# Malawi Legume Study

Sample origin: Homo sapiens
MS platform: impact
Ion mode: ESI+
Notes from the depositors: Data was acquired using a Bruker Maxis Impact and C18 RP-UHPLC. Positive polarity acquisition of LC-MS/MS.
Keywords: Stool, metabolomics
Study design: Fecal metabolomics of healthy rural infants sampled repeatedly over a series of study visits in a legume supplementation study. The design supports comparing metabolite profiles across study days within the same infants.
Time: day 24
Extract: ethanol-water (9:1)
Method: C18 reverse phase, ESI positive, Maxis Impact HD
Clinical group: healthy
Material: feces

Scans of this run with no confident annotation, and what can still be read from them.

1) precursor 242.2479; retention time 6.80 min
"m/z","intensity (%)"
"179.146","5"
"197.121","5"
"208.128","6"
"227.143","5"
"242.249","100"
Ion formula probably C15H32NO+. A better scan would help confirm this.

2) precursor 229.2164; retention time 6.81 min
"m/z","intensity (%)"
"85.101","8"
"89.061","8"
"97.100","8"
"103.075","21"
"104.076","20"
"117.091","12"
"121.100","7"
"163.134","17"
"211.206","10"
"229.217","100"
Neutral losses: H2O to 211.206. By mass alone: 97.100 C7H13+, 89.061 C4H9O2+, 85.101 C6H13+. Possible markers: 89.061 (polyethylene glycol unit). Formula: undetermined. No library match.

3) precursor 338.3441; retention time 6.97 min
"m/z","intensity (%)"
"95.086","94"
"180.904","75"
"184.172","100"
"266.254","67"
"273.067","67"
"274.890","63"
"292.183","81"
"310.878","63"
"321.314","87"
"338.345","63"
Ion formula probably C22H44NO+. A better scan would help confirm this.

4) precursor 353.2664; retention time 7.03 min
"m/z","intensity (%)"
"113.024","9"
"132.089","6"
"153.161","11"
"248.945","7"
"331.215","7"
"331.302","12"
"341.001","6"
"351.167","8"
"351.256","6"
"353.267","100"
Ion formula probably C21H37O4+. A better scan would help confirm this.

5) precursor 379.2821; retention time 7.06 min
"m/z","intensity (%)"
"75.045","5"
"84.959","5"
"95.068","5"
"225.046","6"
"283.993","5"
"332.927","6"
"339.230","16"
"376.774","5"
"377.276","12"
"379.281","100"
By mass alone: 75.045 C3H7O2+. Formula: undetermined. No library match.

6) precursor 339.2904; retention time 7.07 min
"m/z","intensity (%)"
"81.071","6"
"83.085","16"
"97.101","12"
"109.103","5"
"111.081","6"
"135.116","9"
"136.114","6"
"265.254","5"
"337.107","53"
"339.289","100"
Ion formula C21H39O3+; adduct and structure open. A better scan would help confirm this.

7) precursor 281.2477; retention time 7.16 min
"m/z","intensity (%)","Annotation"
"83.086","36","C6H11+ loss of C12H22O2"
"97.101","89","C7H13+ loss of C11H20O2"
"111.114","34",""
"119.086","22","C9H11+ loss of C9H22O2"
"135.118","24","C10H15+ loss of C8H18O2"
"165.131","26",""
"175.147","32",""
"179.144","25","C12H19O+ loss of C6H14O"
"245.227","59","C18H29+ loss of 2 H2O"
"263.239","100","C18H31O+ loss of H2O"
C18H33O2+; most likely C18H32O2 as [M+H]+. No structure assigned. Class: Fatty Acyls. (p = 0.82)

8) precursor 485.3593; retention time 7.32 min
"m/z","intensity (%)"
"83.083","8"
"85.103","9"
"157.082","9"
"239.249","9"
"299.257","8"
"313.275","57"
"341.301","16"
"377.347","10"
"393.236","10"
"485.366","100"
Ion formula probably C31H49O4+. A better scan would help confirm this.

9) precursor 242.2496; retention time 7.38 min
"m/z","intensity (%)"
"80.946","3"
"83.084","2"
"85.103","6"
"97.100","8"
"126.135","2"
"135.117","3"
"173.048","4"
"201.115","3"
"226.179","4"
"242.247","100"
Ion formula probably C15H32NO+. A better scan would help confirm this.

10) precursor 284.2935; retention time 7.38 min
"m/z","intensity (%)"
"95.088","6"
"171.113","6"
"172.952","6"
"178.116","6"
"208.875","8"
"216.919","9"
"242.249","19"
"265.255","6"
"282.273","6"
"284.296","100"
Ion formula probably C18H38NO+. A better scan would help confirm this.

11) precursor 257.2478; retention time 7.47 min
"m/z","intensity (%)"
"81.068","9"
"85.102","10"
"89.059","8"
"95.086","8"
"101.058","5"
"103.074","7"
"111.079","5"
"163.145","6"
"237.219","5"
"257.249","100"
Ion formula C16H33O2+; adduct and structure open.

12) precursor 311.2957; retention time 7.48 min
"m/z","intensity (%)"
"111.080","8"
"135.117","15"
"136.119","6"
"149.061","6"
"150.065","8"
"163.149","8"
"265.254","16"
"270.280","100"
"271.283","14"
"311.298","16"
C20H39O2+; most likely C20H38O2 as [M+H]+. No structure assigned. Much of the strong signal is not assigned to this ion.

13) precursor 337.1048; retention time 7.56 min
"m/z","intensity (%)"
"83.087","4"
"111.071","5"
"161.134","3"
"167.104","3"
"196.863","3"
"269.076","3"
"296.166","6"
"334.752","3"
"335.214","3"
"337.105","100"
Ion formula probably C18H18NaO5+. This ion alone may not settle the call.

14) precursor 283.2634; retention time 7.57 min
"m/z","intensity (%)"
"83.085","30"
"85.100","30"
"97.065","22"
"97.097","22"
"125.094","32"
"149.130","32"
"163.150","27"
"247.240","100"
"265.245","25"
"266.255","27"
Ion formula C18H35O2+; adduct and structure open.

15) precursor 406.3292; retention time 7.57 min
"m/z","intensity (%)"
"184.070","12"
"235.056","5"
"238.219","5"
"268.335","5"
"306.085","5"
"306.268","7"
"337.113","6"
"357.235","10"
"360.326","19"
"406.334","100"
Neutral losses: CH2O2 to 360.326. Formula: undetermined. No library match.

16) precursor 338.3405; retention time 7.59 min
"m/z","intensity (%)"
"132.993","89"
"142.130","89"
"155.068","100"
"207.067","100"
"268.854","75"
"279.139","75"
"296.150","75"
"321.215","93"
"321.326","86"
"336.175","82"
Ion formula probably C22H44NO+. A better scan would help confirm this.

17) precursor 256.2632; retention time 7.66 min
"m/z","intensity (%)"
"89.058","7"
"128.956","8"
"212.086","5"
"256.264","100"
Ion formula probably C16H34NO+.

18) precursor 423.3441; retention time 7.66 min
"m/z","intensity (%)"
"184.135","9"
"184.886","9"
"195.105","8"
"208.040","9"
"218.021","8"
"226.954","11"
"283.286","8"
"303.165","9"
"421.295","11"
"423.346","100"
Ion formula C24H48NaO4+; adduct and structure open. This ion alone may not settle the call.

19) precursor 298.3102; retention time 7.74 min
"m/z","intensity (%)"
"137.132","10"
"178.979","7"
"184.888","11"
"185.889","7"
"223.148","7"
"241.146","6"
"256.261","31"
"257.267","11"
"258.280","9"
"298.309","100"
Ion formula probably C19H40NO+. A better scan would help confirm this.

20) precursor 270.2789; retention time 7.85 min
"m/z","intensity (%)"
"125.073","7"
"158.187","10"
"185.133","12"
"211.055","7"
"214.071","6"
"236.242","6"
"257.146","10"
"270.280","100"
Ion formula probably C17H36NO+. A better scan would help confirm this.

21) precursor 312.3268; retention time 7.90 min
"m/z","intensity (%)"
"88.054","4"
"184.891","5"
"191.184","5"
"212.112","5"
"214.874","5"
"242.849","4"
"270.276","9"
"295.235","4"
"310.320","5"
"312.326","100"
Ion formula probably C20H42NO+. A better scan would help confirm this.

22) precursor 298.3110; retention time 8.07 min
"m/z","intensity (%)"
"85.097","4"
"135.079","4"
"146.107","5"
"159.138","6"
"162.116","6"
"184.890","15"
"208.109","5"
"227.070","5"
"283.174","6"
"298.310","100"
Ion formula probably C19H40NO+.

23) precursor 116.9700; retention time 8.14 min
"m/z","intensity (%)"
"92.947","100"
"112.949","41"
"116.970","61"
Likely inorganic or metal-containing ion. A better scan would help confirm this. (p = 0.64)

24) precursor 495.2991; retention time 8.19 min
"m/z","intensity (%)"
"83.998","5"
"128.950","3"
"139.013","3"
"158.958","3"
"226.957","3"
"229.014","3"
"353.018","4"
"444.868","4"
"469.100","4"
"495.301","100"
Ion formula C29H45NaO3P+; adduct and structure open. This ion alone may not settle the call.

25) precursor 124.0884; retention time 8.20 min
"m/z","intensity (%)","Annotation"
"84.045","2",""
"84.056","4","C3H6N3+ loss of C3H4"
"124.086","100","C6H10N3+ (precursor)"
Ion formula probably C6H10N3+. (p = 0.68)

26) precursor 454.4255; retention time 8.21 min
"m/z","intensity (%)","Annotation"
"138.128","33","C9H16N+"
"166.123","13","C10H16NO+"
"184.133","32","C10H18NO2+"
"268.295","15",""
"270.317","50","C18H40N+ loss of C10H16O3"
"271.315","11",""
"408.425","16",""
"436.417","100","C28H54NO2+ loss of H2O"
"437.425","28",""
"454.428","65","C28H56NO3+ (precursor)"
[M+H]+ of C28H55NO3; a weak lead is 10-(octadecylamino)-10-oxodecanoic acid, CCCCCCCCCCCCCCCCCCNC(=O)CCCCCCCCC(=O)O or something close to it. Class: Fatty Acyls. (p = 0.64).
Ranked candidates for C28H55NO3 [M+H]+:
- 10-(octadecylamino)-10-oxodecanoic acid, CCCCCCCCCCCCCCCCCCNC(=O)CCCCCCCCC(=O)O: 0.64
- other: 0.36

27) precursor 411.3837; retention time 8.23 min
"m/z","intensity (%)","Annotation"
"109.102","100","C8H13+"
"110.106","8",""
"127.108","24",""
"187.128","4",""
"267.264","11",""
"271.016","6",""
"310.235","4",""
"372.962","3",""
"393.373","7","C26H49O2+ loss of H2O"
"409.246","3",""
Ion formula C26H51O3+; adduct and structure open. A better scan would help confirm this. (p = 0.94)

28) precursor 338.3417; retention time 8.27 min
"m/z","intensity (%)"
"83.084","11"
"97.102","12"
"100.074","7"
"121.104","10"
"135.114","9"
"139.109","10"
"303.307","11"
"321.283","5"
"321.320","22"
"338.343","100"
Ion formula C22H44NO+; adduct and structure open.

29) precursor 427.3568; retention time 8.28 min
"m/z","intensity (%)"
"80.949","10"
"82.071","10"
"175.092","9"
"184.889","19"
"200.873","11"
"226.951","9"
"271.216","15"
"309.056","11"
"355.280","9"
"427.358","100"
Ion formula probably C29H47O2+.

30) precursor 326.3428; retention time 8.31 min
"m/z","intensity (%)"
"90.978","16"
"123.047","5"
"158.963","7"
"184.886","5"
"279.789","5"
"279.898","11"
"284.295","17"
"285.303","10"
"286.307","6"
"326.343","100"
Ion formula probably C21H44NO+.
